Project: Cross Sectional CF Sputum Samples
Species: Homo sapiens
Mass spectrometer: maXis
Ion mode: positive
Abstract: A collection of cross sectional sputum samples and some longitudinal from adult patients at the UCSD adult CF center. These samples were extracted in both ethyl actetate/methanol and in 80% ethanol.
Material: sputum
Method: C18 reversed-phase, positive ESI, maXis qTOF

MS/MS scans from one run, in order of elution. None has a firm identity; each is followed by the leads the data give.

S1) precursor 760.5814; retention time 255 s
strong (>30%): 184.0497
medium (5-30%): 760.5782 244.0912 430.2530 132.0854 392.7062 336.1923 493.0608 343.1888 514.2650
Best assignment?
Tentative composition C42H83NO8P+.

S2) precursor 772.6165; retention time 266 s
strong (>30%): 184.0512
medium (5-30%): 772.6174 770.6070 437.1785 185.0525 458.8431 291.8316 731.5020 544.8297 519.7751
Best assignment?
No formula scored well. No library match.

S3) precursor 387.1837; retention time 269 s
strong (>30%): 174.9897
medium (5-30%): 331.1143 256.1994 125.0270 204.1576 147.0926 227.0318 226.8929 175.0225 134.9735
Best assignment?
No formula scored well. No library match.

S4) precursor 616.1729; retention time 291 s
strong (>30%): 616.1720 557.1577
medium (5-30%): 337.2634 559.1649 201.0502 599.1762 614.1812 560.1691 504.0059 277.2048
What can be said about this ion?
No formula scored well. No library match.

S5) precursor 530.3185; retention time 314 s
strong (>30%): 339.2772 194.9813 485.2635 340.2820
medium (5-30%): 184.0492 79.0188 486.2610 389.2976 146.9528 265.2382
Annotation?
Precursor loses C2H7N to 485.2635, C2H8NO4P to 389.2976. By mass alone: 79.0188 C5H3O+. No formula scored well. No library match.

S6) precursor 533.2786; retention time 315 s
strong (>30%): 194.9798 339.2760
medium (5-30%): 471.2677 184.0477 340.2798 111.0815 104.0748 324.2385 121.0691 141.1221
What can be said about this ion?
By mass alone: 111.0815 C7H11O+. No formula scored well. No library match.

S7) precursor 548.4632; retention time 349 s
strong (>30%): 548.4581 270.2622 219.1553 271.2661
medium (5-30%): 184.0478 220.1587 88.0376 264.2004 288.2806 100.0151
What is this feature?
No formula scored well. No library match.

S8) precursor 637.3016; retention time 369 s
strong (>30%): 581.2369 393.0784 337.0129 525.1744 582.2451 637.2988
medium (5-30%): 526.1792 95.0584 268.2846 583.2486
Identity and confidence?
Precursor loses C4H8 to 581.2369. No formula scored well. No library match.

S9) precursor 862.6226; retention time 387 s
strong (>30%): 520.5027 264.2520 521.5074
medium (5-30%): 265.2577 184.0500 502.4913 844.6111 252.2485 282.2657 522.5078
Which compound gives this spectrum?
Ion formula C46H88NO13+; adduct and structure open.

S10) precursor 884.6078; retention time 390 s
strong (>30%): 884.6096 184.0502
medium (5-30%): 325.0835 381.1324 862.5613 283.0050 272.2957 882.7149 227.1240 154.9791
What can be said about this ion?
Probably Hex2Cer 34:1;O2, C46H87NO13, as [M+Na]+. This ion alone may not settle the call.
Peak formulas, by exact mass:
227.1240: C10H20NaO4+
272.2957: C17H38NO+
884.6096: C46H87NNaO13+ (precursor)

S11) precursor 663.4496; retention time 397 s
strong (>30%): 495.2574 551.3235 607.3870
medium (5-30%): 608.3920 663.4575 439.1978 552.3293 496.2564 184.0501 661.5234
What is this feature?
Tentative composition C42H64O4P+. Much of the strong signal is not assigned to this ion.
